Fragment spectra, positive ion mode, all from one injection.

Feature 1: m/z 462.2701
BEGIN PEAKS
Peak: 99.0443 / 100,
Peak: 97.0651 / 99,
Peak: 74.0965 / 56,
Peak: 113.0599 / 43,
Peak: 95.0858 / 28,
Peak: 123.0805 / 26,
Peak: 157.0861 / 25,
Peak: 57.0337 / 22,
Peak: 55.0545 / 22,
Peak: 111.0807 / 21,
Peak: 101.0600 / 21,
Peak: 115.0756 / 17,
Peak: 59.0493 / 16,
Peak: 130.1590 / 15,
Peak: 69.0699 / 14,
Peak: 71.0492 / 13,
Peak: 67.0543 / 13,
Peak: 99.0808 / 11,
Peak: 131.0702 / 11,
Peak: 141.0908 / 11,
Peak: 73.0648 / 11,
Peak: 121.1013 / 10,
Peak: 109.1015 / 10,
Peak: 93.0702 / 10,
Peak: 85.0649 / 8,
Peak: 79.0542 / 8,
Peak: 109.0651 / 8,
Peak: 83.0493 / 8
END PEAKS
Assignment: Candidate ion formulas, none certain: C22H40NO9+ (score 0.46, explains 100%); C26H40NO4S+ (score 0.12, explains 100%). Fragments with one fitting formula: 130.1590 C8H20N+, 121.1013 C9H13+, 109.1015 C8H13+, 95.0858 C7H11+, 93.0702 C7H9+, 79.0542 C6H7+, 74.0965 C4H12N+, 69.0699 C5H9+, 67.0543 C5H7+, 59.0493 C3H7O+, 57.0337 C3H5O+, 55.0545 C4H7+. Observed at 448 s.

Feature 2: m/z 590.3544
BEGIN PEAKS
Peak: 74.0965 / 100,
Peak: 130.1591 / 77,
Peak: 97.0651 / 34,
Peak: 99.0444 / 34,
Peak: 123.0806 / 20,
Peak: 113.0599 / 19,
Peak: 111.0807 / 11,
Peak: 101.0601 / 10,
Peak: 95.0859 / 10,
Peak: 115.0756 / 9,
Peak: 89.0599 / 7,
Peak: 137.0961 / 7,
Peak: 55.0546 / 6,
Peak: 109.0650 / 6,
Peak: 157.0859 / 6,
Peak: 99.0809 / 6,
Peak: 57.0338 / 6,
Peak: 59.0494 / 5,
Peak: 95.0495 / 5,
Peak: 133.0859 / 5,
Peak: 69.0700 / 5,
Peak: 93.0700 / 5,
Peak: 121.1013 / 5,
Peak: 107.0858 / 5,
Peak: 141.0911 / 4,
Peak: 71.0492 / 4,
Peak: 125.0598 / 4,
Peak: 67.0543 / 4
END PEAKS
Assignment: Tentative composition C29H52NO11+. The call may need more than this one scan. Observed at 450 s.
Fragment ions: 55.0546 = C4H7+; 57.0338 = C3H5O+; 59.0494 = C3H7O+; 67.0543 = C5H7+; 69.0700 = C5H9+; 71.0492 = C4H7O+; 89.0599 = C4H9O2+; 93.0700 = C7H9+; 95.0495 = C6H7O+; 95.0859 = C7H11+; 97.0651 = C6H9O+; 99.0444 = C5H7O2+; 99.0809 = C6H11O+; 101.0601 = C5H9O2+; 107.0858 = C8H11+; 109.0650 = C7H9O+; 111.0807 = C7H11O+; 113.0599 = C6H9O2+; 115.0756 = C6H11O2+; 121.1013 = C9H13+; 125.0598 = C7H9O2+; 133.0859 = C6H13O3+; 137.0961 = C9H13O+; 141.0911 = C8H13O2+; 157.0859 = C8H13O3+

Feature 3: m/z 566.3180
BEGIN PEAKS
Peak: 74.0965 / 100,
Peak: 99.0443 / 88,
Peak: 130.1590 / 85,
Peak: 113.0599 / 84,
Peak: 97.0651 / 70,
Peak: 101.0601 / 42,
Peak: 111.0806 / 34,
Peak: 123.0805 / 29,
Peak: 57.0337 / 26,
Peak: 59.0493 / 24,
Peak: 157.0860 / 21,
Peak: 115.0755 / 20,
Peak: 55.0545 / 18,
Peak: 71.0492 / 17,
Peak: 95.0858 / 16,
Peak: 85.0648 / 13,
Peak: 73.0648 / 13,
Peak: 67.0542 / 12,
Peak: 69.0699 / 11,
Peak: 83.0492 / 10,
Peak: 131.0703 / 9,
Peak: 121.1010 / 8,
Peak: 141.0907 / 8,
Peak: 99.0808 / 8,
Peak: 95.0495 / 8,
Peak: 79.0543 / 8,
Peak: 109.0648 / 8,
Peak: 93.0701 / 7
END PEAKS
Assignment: Candidate ion formulas, none certain: C26H48NO12+ (score 0.36, explains 100%). Fragments with one fitting formula: 130.1590 C8H20N+, 121.1010 C9H13+, 95.0858 C7H11+, 93.0701 C7H9+, 79.0543 C6H7+, 74.0965 C4H12N+, 69.0699 C5H9+, 67.0542 C5H7+, 59.0493 C3H7O+, 57.0337 C3H5O+, 55.0545 C4H7+. Observed at 447 s.

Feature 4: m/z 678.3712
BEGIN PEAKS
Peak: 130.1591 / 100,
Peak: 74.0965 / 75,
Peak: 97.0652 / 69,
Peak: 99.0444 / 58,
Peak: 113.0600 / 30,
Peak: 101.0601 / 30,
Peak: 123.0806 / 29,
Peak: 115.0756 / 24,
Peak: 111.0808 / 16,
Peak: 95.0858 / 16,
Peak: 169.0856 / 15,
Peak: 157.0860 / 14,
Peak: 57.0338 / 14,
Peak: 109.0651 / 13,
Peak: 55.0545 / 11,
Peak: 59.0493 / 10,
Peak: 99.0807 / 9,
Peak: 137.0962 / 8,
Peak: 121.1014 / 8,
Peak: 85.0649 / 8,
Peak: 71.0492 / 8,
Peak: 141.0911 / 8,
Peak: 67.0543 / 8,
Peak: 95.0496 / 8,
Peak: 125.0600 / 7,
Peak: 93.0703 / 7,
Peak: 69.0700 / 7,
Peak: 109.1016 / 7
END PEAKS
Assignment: Candidate ion formulas, none certain: C32H56NO14+ (score 0.27, explains 100%). Fragments with one fitting formula: 130.1591 C8H20N+, 121.1014 C9H13+, 109.1016 C8H13+, 95.0858 C7H11+, 93.0703 C7H9+, 74.0965 C4H12N+, 69.0700 C5H9+, 67.0543 C5H7+, 59.0493 C3H7O+, 57.0338 C3H5O+, 55.0545 C4H7+. Observed at 452 s.

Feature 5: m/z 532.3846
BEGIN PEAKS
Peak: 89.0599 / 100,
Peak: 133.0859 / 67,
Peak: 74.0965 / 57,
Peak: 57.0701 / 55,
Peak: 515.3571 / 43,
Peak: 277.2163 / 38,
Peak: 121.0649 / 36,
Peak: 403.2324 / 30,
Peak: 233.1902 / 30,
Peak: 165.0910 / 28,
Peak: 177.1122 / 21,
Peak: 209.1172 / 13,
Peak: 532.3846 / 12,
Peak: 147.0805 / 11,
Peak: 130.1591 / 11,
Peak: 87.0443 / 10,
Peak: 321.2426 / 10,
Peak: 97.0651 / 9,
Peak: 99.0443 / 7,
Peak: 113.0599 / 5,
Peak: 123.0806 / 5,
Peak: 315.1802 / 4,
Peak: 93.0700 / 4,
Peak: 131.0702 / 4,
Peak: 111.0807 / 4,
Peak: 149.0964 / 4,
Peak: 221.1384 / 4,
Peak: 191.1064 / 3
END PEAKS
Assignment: Tentative composition C28H54NO8+. Observed at 453 s.
Fragment ions: 57.0701 = C4H9+; 87.0443 = C4H7O2+; 93.0700 = C7H9+; 97.0651 = C6H9O+; 99.0443 = C5H7O2+; 113.0599 = C6H9O2+; 121.0649 = C8H9O+; 131.0702 = C6H11O3+; 147.0805 = C10H11O+; 165.0910 = C10H13O2+; 209.1172 = C12H17O3+; 233.1902 = C16H25O+; 277.2163 = C18H29O2+; 315.1802 = C16H27O6+; 403.2324 = C20H35O8+ loss of C8H19N; 515.3571 = C28H51O8+ loss of NH3; 532.3846 = C28H54NO8+ precursor

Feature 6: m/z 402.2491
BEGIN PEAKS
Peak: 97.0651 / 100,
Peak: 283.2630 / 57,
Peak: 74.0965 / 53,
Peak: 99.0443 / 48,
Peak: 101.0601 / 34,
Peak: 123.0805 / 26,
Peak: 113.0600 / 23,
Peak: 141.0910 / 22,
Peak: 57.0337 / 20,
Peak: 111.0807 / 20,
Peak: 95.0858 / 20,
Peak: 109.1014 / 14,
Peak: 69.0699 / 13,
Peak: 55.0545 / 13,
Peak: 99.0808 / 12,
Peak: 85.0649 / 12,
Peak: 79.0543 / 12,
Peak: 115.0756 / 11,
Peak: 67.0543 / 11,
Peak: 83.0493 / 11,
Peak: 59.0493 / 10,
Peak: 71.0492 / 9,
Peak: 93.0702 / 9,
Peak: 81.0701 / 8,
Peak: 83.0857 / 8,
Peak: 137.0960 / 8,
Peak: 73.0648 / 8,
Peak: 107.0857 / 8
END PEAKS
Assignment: Tentative composition C20H36NO7+. Observed at 447 s.
Fragment ions: 55.0545 = C4H7+; 57.0337 = C3H5O+; 59.0493 = C3H7O+; 67.0543 = C5H7+; 69.0699 = C5H9+; 71.0492 = C4H7O+; 73.0648 = C4H9O+; 79.0543 = C6H7+; 81.0701 = C6H9+; 83.0493 = C5H7O+; 83.0857 = C6H11+; 85.0649 = C5H9O+; 93.0702 = C7H9+; 95.0858 = C7H11+; 97.0651 = C6H9O+; 99.0443 = C5H7O2+; 99.0808 = C6H11O+; 101.0601 = C5H9O2+; 107.0857 = C8H11+; 109.1014 = C8H13+; 111.0807 = C7H11O+; 113.0600 = C6H9O2+; 115.0756 = C6H11O2+; 137.0960 = C9H13O+; 141.0910 = C8H13O2+; 283.2630 = C18H35O2+ loss of C2HNO5

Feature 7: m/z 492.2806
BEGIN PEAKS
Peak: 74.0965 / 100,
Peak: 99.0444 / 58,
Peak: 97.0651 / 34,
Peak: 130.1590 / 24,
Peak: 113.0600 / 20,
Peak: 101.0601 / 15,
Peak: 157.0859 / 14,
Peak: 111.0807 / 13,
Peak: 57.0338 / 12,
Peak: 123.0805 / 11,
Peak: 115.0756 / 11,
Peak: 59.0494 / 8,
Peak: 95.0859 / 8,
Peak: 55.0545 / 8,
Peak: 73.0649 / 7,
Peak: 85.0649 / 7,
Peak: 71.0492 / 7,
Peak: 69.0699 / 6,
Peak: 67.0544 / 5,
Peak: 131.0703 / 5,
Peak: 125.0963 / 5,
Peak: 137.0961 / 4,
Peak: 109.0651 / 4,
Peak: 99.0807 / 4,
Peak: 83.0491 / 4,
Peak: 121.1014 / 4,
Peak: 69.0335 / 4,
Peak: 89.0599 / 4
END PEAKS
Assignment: Candidate ion formulas, none certain: C23H42NO10+ (score 0.39, explains 100%); C27H42NO5S+ (score 0.18, explains 100%). Fragments with one fitting formula: 130.1590 C8H20N+, 95.0859 C7H11+, 74.0965 C4H12N+, 69.0699 C5H9+, 67.0544 C5H7+, 59.0494 C3H7O+, 57.0338 C3H5O+, 55.0545 C4H7+. Observed at 452 s.

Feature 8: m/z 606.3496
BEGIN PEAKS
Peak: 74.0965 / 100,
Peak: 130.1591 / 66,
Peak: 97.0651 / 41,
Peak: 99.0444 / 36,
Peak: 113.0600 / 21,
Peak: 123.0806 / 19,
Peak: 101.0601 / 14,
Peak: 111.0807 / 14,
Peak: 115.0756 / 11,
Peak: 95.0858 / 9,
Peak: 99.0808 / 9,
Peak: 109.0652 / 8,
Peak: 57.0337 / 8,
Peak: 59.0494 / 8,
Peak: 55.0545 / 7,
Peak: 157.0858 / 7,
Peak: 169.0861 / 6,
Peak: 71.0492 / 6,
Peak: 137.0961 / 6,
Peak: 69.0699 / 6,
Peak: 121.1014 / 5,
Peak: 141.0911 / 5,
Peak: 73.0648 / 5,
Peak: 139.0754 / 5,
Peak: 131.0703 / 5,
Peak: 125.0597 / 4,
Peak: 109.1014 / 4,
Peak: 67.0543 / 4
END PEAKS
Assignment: Candidate ion formulas, none certain: C29H52NO12+ (score 0.19, explains 100%). Fragments with one fitting formula: 130.1591 C8H20N+, 121.1014 C9H13+, 95.0858 C7H11+, 74.0965 C4H12N+, 69.0699 C5H9+, 59.0494 C3H7O+, 57.0337 C3H5O+, 55.0545 C4H7+. Observed at 452 s.

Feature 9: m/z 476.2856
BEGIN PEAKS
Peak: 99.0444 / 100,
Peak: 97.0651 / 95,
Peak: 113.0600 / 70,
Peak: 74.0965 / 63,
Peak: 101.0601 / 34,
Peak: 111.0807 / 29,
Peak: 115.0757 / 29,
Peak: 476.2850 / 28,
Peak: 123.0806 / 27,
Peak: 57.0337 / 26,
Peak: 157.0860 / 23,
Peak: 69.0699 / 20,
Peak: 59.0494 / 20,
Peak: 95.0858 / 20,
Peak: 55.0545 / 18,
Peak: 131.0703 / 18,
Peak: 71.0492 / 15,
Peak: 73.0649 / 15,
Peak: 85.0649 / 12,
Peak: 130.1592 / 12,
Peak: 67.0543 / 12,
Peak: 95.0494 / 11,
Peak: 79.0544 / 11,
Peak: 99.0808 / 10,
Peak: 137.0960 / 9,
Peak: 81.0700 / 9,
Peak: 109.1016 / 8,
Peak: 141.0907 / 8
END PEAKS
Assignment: Tentative composition C23H42NO9+. Observed at 452 s.
Fragment ions: 55.0545 = C4H7+; 57.0337 = C3H5O+; 59.0494 = C3H7O+; 67.0543 = C5H7+; 69.0699 = C5H9+; 71.0492 = C4H7O+; 73.0649 = C4H9O+; 74.0965 = C4H12N+; 79.0544 = C6H7+; 81.0700 = C6H9+; 85.0649 = C5H9O+; 95.0494 = C6H7O+; 95.0858 = C7H11+; 97.0651 = C6H9O+; 99.0444 = C5H7O2+; 99.0808 = C6H11O+; 101.0601 = C5H9O2+; 109.1016 = C8H13+; 111.0807 = C7H11O+; 113.0600 = C6H9O2+; 115.0757 = C6H11O2+; 130.1592 = C8H20N+; 131.0703 = C6H11O3+; 137.0960 = C9H13O+; 141.0907 = C8H13O2+; 157.0860 = C8H13O3+; 476.2850 = C23H42NO9+ precursor

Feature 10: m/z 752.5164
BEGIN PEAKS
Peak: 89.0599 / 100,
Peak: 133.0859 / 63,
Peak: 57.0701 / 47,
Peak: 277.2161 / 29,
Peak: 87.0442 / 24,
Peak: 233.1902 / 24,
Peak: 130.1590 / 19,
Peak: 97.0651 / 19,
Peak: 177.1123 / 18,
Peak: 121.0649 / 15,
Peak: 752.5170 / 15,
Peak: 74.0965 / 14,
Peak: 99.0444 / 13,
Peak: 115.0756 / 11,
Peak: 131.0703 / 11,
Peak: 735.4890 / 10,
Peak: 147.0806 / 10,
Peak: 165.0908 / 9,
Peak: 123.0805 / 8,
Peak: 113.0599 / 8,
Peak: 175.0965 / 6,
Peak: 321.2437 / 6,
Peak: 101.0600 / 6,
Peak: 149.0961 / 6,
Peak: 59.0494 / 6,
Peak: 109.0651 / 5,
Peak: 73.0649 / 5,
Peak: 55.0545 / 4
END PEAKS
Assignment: [M+NH4]+ of C38H70O13, probably CC(C)(C)CC(C)(C)c1ccc(OCCOCCOCCOCCOCCOCCOCCOCCOCCOCCOCCOCCO)cc1. Observed at 453 s.
Candidates for C38H70O13 [M+NH4]+, with the chance of each: CC(C)(C)CC(C)(C)c1ccc(OCCOCCOCCOCCOCCOCCOCCOCCOCCOCCOCCOCCO)cc1 0.72; CCCCCCCCc1ccc(OCCOCCOCCOCCOCCOCCOCCOCCOCCOCCOCCOCCO)cc1 0.04; none of these 0.24
Fragment ions: 55.0545 = C4H7+; 57.0701 = C4H9+; 59.0494 = C3H7O+; 73.0649 = C4H9O+; 87.0442 = C4H7O2+; 89.0599 = C4H9O2+; 97.0651 = C6H9O+; 99.0444 = C5H7O2+; 101.0600 = C5H9O2+; 109.0651 = C7H9O+; 113.0599 = C6H9O2+; 115.0756 = C6H11O2+; 121.0649 = C8H9O+; 131.0703 = C6H11O3+; 133.0859 = C6H13O3+; 147.0806 = C10H11O+; 149.0961 = C10H13O+; 165.0908 = C10H13O2+; 175.0965 = C8H15O4+; 177.1123 = C8H17O4+; 233.1902 = C16H25O+; 277.2161 = C18H29O2+; 321.2437 = C20H33O3+; 735.4890 = C38H71O13+ loss of NH3; 752.5170 = C38H74NO13+ precursor

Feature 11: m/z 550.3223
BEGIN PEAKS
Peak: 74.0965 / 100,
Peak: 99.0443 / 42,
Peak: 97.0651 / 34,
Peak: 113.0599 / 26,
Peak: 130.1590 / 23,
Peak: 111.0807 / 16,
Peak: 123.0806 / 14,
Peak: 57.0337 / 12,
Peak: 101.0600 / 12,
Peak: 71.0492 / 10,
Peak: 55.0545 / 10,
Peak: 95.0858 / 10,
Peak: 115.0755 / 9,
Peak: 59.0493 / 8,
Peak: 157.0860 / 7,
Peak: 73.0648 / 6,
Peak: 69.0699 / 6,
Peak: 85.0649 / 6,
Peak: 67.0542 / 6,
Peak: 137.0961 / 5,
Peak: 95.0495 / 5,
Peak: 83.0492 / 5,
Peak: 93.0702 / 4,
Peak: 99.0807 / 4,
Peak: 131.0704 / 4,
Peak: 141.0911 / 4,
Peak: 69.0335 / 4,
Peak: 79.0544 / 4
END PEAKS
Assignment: Candidate ion formulas, none certain: C26H48NO11+ (score 0.32, explains 100%). Fragments with one fitting formula: 130.1590 C8H20N+, 95.0858 C7H11+, 74.0965 C4H12N+, 69.0699 C5H9+, 67.0542 C5H7+, 59.0493 C3H7O+, 57.0337 C3H5O+, 55.0545 C4H7+. Observed at 451 s.

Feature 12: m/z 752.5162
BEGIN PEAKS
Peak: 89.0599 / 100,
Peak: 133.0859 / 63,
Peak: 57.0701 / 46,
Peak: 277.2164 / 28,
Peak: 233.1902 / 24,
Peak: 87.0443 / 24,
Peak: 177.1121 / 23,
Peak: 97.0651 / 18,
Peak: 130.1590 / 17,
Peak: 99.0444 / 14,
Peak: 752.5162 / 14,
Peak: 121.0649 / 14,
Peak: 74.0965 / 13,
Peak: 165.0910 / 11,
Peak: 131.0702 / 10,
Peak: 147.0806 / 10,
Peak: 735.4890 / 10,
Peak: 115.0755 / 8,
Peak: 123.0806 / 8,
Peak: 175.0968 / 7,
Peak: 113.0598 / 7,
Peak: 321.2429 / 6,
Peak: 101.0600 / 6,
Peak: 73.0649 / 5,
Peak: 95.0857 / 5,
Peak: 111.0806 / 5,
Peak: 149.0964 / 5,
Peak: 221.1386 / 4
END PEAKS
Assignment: [M+NH4]+ of C38H70O13, probably CC(C)(C)CC(C)(C)c1ccc(OCCOCCOCCOCCOCCOCCOCCOCCOCCOCCOCCOCCO)cc1. Observed at 447 s.
Candidates for C38H70O13 [M+NH4]+, with the chance of each: CC(C)(C)CC(C)(C)c1ccc(OCCOCCOCCOCCOCCOCCOCCOCCOCCOCCOCCOCCO)cc1 0.72; CCCCCCCCc1ccc(OCCOCCOCCOCCOCCOCCOCCOCCOCCOCCOCCOCCO)cc1 0.04; none of these 0.24
Fragment ions: 57.0701 = C4H9+; 73.0649 = C4H9O+; 87.0443 = C4H7O2+; 89.0599 = C4H9O2+; 95.0857 = C7H11+; 97.0651 = C6H9O+; 99.0444 = C5H7O2+; 101.0600 = C5H9O2+; 111.0806 = C7H11O+; 113.0598 = C6H9O2+; 115.0755 = C6H11O2+; 121.0649 = C8H9O+; 131.0702 = C6H11O3+; 133.0859 = C6H13O3+; 147.0806 = C10H11O+; 149.0964 = C10H13O+; 165.0910 = C10H13O2+; 175.0968 = C8H15O4+; 177.1121 = C8H17O4+; 221.1386 = C10H21O5+; 233.1902 = C16H25O+; 277.2164 = C18H29O2+; 321.2429 = C20H33O3+; 735.4890 = C38H71O13+ loss of NH3; 752.5162 = C38H74NO13+ precursor

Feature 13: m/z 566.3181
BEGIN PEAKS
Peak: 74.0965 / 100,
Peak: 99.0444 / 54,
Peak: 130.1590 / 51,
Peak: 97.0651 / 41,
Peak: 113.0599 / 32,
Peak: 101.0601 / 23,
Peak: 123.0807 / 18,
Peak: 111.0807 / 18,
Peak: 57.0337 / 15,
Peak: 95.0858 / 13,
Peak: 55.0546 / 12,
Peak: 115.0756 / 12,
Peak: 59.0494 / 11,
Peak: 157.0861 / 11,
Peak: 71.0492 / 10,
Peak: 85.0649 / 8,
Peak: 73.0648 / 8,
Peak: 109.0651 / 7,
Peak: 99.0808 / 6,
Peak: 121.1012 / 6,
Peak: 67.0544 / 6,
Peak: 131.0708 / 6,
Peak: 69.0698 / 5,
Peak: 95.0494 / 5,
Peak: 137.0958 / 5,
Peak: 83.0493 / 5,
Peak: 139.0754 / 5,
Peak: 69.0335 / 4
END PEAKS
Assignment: Candidate ion formulas, none certain: C26H48NO12+ (score 0.36, explains 100%). Fragments with one fitting formula: 130.1590 C8H20N+, 121.1012 C9H13+, 95.0858 C7H11+, 74.0965 C4H12N+, 69.0698 C5H9+, 67.0544 C5H7+, 59.0494 C3H7O+, 57.0337 C3H5O+, 55.0546 C4H7+. Observed at 454 s.

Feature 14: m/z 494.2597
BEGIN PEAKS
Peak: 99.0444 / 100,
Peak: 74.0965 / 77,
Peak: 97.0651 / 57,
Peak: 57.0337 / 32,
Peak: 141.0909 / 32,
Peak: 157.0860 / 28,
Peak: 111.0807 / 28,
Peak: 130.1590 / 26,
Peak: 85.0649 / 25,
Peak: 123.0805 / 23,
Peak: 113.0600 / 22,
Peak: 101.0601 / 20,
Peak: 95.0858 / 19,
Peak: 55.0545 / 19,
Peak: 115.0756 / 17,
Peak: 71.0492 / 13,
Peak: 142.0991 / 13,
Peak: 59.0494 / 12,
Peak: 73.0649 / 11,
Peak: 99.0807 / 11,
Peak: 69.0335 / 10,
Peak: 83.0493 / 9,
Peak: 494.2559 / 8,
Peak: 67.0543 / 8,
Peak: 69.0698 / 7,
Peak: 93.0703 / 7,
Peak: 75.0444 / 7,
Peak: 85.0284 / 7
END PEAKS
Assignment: Candidate ion formulas, none certain: C22H40NO11+ (score 0.44, explains 100%). Fragments with one fitting formula: 130.1590 C8H20N+, 95.0858 C7H11+, 93.0703 C7H9+, 85.0284 C4H5O2+, 75.0444 C3H7O2+, 74.0965 C4H12N+, 69.0698 C5H9+, 67.0543 C5H7+, 59.0494 C3H7O+, 57.0337 C3H5O+, 55.0545 C4H7+. Observed at 451 s.

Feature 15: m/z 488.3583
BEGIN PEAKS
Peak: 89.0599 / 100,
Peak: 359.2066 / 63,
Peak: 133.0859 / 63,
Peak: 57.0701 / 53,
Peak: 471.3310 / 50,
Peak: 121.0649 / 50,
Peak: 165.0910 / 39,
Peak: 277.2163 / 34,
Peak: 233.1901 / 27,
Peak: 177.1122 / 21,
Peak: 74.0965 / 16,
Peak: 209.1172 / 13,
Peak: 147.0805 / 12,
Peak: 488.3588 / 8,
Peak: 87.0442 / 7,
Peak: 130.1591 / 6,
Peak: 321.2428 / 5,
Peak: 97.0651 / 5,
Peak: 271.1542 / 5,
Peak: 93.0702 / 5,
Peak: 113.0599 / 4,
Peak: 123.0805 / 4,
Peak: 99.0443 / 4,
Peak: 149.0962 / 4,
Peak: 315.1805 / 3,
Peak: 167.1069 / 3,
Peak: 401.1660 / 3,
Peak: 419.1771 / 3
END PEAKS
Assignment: [M+NH4]+ of C26H46O7, probably CC(C)(C)CC(C)(C)c1ccc(OCCOCCOCCOCCOCCOCCO)cc1. Observed at 454 s.
Candidates for C26H46O7 [M+NH4]+, with the chance of each: CC(C)(C)CC(C)(C)c1ccc(OCCOCCOCCOCCOCCOCCO)cc1 0.78; none of these 0.22
Fragment ions: 57.0701 = C4H9+; 87.0442 = C4H7O2+; 93.0702 = C7H9+; 97.0651 = C6H9O+; 121.0649 = C8H9O+; 147.0805 = C10H11O+; 165.0910 = C10H13O2+; 209.1172 = C12H17O3+; 233.1901 = C16H25O+; 271.1542 = C14H23O5+; 359.2066 = C18H31O7+ loss of C8H19N; 471.3310 = C26H47O7+ loss of NH3; 488.3588 = C26H50NO7+ precursor

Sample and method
Species named by the depositors: Cyanobacteria
Acquired on: Q Exactive
Study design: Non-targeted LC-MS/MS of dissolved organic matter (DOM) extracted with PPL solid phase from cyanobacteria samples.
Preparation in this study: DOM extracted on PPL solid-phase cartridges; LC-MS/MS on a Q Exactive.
Extract: PPL solid phase extraction
Material: dissolved organic matter PPL extract
Project: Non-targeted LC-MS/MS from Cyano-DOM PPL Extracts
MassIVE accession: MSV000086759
